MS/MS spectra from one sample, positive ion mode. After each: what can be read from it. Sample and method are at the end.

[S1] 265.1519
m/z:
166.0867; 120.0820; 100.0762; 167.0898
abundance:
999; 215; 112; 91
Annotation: [M+H]+ of C14H20N2O3; a weak lead is 2-(5-aminopentanoylamino)-3-phenylpropanoic acid, NCCCCC(=O)NC(Cc1ccccc1)C(=O)O or something close to it. Likely class: Carboxylic acids and derivatives. RT 51 s.
Candidates for C14H20N2O3 [M+H]+, with the chance of each: 2-(5-aminopentanoylamino)-3-phenylpropanoic acid, NCCCCC(=O)NC(Cc1ccccc1)C(=O)O, p=0.24; 2-(4-aminopentanoylamino)-3-phenylpropanoic acid, CC(N)CCC(=O)NC(Cc1ccccc1)C(=O)O, p=0.11; 2-[(4-amino-2-methylbutanoyl)amino]-3-phenylpropanoic acid, CC(CCN)C(=O)NC(Cc1ccccc1)C(=O)O, p=0.04; other, p=0.61

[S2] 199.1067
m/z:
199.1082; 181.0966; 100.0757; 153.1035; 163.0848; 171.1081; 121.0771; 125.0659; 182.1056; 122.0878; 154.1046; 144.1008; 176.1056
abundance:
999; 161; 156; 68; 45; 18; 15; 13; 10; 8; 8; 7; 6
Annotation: Neutral losses: H2O to 181.0966, CH2O2 to 153.1035. Main product ions: 181.0966 C9H13N2O2+, 153.1035 C8H13N2O+, 144.1008 C7H14NO2+, 121.0771 C7H9N2+, 100.0757 C5H10NO+. Ion C9H15N2O3+, likely [M+H]+ of C9H14N2O3; structure open. RT 53 s.
Candidates for C9H14N2O3 [M+H]+, with the chance of each: 2-Methyl-3-(2',3',4'-trihydroxybutyl)pyrazine, Cc1nccnc1CC(O)C(O)CO, p=0.10; 4-(6-methylpyrazin-2-yl)butane-1,2,3-triol, Cc1cncc(CC(O)C(O)CO)n1, p=0.08; other, p=0.82

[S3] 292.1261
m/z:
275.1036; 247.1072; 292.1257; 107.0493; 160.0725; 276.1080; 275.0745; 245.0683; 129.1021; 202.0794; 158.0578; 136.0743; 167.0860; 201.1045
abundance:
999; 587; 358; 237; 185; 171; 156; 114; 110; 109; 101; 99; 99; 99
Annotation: Neutral losses: NH3 to 275.1036, CH3NO to 247.1072. Tentative formulas, best first: C14H18N3O4+ 0.37. RT 54 s.

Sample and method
Species: Staphylococcus aureus
MS platform: maXis
Study design: Mice with atopic dermatitis model samples grouped G1 to G4 were analysed by LC-MS, alongside cultures of Staphylococcus aureus SA113 extracted with different solvents. Blanks and a standard mix were run for quality control.
Preparation in this study: Mouse samples and SA113 culture extracts (EtOAc/CHCl3 or MeOH) analysed by LC-MS on a maXis qTOF instrument.
Strain: SA113
Extract: methanol
Project: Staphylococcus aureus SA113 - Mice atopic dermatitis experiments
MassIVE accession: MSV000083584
